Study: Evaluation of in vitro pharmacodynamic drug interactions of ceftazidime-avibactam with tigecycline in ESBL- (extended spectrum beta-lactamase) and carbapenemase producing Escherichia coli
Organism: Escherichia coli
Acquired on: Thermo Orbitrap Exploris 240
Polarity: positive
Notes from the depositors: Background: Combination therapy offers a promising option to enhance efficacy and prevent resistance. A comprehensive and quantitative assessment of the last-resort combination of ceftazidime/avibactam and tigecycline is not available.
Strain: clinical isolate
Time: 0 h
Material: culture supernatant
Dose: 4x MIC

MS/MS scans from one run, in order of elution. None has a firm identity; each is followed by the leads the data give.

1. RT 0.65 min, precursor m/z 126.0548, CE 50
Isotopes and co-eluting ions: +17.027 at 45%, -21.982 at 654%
- 70.0651/66 (C4H8N+ (loss of C2O2))
- 89.9956/18
- 98.0602/27 (C5H8NO+ (loss of CO))
- 126.0553/100 (C6H8NO2+ precursor)
Call: Ion C6H8NO2+, likely [M+H]+ of C6H7NO2; structure open. Confidence 0.74.

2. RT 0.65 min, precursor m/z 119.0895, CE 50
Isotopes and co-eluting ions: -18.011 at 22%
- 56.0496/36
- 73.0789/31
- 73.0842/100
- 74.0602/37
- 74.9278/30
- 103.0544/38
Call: Ion formula C5H12NO2+; adduct and structure open. The selected precursor is its M+1 isotope peak.

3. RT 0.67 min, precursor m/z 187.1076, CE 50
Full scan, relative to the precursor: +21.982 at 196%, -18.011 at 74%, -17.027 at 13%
- 43.5787/18
- 47.1019/19
- 67.0243/16
- 70.0651/100 (C4H8N+)
- 81.6287/17
- 104.3599/20
Call: Ion C8H15N2O3+, likely [M+H]+ of C8H14N2O3; structure open. Class: Carboxylic acids and derivatives. A better scan would help confirm this. Confidence 0.78.
Candidates for C8H14N2O3 [M+H]+, with the chance of each: 30% Alanyl-proline, CC(N)C(=O)N1CCCC1C(=O)O | 4% Methyl prolylglycinate, COC(=O)CNC(=O)C1CCCN1 | 66% none of these

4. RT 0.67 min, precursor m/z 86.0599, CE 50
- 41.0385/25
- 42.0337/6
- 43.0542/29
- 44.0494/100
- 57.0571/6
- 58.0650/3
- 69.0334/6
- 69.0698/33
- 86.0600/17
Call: Neutral losses: C2H2O to 44.0494. Fragments with one fitting formula: 69.0334 C4H5O+, 44.0494 C2H6N+, 43.0542 C3H7+, 42.0337 C2H4N+, 41.0385 C3H5+. The spectrum may be mixed.

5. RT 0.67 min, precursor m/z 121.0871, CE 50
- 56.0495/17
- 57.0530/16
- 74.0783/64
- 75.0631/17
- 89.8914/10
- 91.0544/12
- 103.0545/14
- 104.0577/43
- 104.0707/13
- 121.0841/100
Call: Fragments with one fitting formula: 91.0544 C7H7+, 56.0495 C3H6N+. Commonly read as 91.0544 (benzyl or tropylium), though other structures fit. The spectrum may be mixed.

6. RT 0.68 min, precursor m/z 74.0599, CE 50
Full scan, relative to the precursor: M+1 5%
- 41.4658/3
- 42.0359/3
- 46.0651/6 (C2H8N+ (loss of CO))
- 56.0494/76 (C3H6N+ (loss of H2O))
- 57.0334/44 (C3H5O+ (loss of NH3))
- 57.0701/4
- 59.2155/3
- 62.7634/4
- 64.5676/3
- 68.0750/4
- 74.0600/100 (C3H8NO+ precursor)
Call: Ion C3H8NO+, likely [M+H]+ of C3H7NO; structure open. Confidence 0.89.
Candidates for C3H7NO [M+H]+, with the chance of each: 39% Aminoacetone, CC(=O)CN | 9% Propanamide, CCC(N)=O | 3% 2-aminoprop-2-en-1-ol, C=C(N)CO | 49% none of these

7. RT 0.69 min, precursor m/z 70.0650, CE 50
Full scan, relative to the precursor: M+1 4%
- 41.0385/1 (C3H5+ (loss of CH3N))
- 43.0541/1 (C3H7+ (loss of HCN))
- 68.0492/1
- 70.0650/100 (C4H8N+ precursor)
Call: Ion formula C4H8N+; adduct and structure open. Confidence 0.99.

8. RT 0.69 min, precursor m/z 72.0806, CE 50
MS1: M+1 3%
- 44.0493/1
- 53.0385/2
- 55.0541/97 (C4H7+ (loss of NH3))
- 57.0572/14
- 72.0807/100 (C4H10N+ precursor)
Call: Ion formula C4H10N+; adduct and structure open. Possibly formed in the source. Confidence 1.00.
